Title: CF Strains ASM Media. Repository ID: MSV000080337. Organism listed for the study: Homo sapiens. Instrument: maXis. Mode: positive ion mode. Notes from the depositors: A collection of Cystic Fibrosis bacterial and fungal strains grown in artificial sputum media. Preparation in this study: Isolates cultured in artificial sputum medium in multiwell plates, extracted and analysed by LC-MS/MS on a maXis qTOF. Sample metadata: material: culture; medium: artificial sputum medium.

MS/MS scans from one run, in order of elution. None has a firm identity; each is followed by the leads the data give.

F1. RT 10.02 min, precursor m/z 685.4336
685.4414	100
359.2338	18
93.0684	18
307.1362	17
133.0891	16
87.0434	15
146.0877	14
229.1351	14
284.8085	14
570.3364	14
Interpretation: Best ion formula, uncertain: C42H63NaO4P+. This ion alone may not settle the call.

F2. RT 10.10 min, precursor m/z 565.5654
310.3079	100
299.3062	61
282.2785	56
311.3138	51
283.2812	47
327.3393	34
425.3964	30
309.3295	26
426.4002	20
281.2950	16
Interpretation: Best ion formula, uncertain: C36H73N2O2+. (p = 0.57).
Ranked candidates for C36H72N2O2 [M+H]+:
N-[2-(hexadecanoylamino)ethyl]octadecanamide, CCCCCCCCCCCCCCCCCC(=O)NCCNC(=O)CCCCCCCCCCCCCCC (0.36)
N-[4-(hexadecanoylamino)butyl]hexadecanamide, CCCCCCCCCCCCCCCC(=O)NCCCCNC(=O)CCCCCCCCCCCCCCC (0.04)
something else (0.60)
Annotated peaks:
327.3393 C20H43N2O+
310.3079 C20H40NO+
299.3062 C18H39N2O+
282.2785 C18H36NO+
281.2950 C18H37N2+

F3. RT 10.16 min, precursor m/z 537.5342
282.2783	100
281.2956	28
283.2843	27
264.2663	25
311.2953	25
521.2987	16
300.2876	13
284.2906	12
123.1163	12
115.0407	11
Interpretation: Best ion formula, uncertain: C34H69N2O2+. This scan alone may not settle the call. (p = 0.77).
Ranked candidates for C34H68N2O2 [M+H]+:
N-[2-(hexadecanoylamino)ethyl]hexadecanamide, CCCCCCCCCCCCCCCC(=O)NCCNC(=O)CCCCCCCCCCCCCCC (0.14)
2-hexyl-N-[2-(2-hexyldecanoylamino)ethyl]decanamide, CCCCCCCCC(CCCCCC)C(=O)NCCNC(=O)C(CCCCCC)CCCCCCCC (0.03)
something else (0.83)
Annotated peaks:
311.2953 C20H39O2+
300.2876 C18H38NO2+
282.2783 C18H36NO+
281.2956 C18H37N2+
123.1163 C9H15+

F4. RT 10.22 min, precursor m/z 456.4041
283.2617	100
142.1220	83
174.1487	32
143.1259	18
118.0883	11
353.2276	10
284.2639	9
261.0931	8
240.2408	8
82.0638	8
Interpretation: Best ion formula, uncertain: C27H54NO4+. (p = 0.81).
Annotated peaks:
283.2617 C18H35O2+
174.1487 C9H20NO2+
142.1220 C8H16NO+
82.0638 C5H8N+

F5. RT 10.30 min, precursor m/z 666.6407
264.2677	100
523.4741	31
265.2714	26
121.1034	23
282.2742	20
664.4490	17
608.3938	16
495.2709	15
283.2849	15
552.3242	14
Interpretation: Likely the lipid Cer 42:1;O3 (C42H83NO4, [M+H]+).

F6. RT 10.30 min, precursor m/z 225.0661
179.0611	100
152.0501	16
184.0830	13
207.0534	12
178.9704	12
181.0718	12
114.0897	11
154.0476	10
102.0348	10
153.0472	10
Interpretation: Tentatively phenazine-1-carboxylic acid, O=C(O)c1cccc2nc3ccccc3nc12 or a related isomer (C13H8N2O2, [M+H]+). (p = 0.67).
Ranked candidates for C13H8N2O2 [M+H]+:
phenazine-1-carboxylic acid, O=C(O)c1cccc2nc3ccccc3nc12 (0.44)
something else (0.56)
Annotated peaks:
179.0611 C12H7N2+
152.0501 C11H6N+
102.0348 C7H4N+

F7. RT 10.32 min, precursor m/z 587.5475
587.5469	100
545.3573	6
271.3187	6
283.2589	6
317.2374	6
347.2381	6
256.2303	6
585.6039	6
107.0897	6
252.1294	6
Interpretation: The ion is C36H72N2NaO2+. This ion alone may not settle the call.

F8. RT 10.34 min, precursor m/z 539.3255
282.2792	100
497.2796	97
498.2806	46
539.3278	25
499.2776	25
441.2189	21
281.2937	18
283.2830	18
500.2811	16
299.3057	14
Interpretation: Best ion formula, uncertain: C31H49NaO4P+. This ion alone may not settle the call. Much of the strong signal is not assigned to this ion.

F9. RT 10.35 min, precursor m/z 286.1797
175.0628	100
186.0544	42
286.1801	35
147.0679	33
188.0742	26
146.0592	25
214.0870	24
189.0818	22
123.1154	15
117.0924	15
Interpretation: Likely formula C18H23NO2 ([M+H]+, ion C18H24NO2+). (p = 0.79).
Annotated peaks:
286.1801 C18H24NO2+ precursor
214.0870 C13H12NO2+
186.0544 C11H8NO2+
146.0592 C9H8NO+
117.0924 C6H13O2+

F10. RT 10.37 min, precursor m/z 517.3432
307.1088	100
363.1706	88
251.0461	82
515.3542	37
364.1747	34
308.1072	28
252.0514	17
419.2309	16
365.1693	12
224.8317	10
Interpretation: Best ion formula, uncertain: C31H50O4P+. This ion alone may not settle the call. (p = 0.63).
Annotated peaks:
363.1706 C20H28O4P+
307.1088 C16H20O4P+
251.0461 C12H12O4P+

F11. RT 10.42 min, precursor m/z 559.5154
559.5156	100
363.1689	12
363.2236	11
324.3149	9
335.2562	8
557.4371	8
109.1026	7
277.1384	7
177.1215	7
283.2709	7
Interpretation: Best ion formula, uncertain: C34H68N2NaO2+. This ion alone may not settle the call.

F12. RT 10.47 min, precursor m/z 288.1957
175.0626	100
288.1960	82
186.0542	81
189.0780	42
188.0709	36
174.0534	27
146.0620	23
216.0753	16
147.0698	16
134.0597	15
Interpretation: The ion is C18H26NO2+.

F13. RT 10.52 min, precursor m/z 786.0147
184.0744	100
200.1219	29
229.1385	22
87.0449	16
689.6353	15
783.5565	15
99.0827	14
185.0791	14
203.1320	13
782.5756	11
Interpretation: Small ions: 87.0449 C4H7O2+. Formula: undetermined. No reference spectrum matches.

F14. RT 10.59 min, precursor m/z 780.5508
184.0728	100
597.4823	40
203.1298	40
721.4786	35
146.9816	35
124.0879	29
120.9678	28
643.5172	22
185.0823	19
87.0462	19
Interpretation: Tentatively the lipid PC 36:5 (C44H78NO8P, [M+H]+). (p = 0.52).
Annotated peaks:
721.4786 C41H70O8P+
185.0823 C9H13O4+
184.0728 C5H15NO4P+
120.9678 C2H2O4P+

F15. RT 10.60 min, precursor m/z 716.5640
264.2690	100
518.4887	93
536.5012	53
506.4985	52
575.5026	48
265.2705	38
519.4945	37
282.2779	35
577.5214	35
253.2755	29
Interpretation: Likely formula C40H77NO9 ([M+H]+, ion C40H78NO9+). (p = 0.95).
Annotated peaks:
577.5214 C37H69O4+
575.5026 C37H67O4+
536.5012 C34H66NO3+
282.2779 C18H36NO+
264.2690 C18H34N+
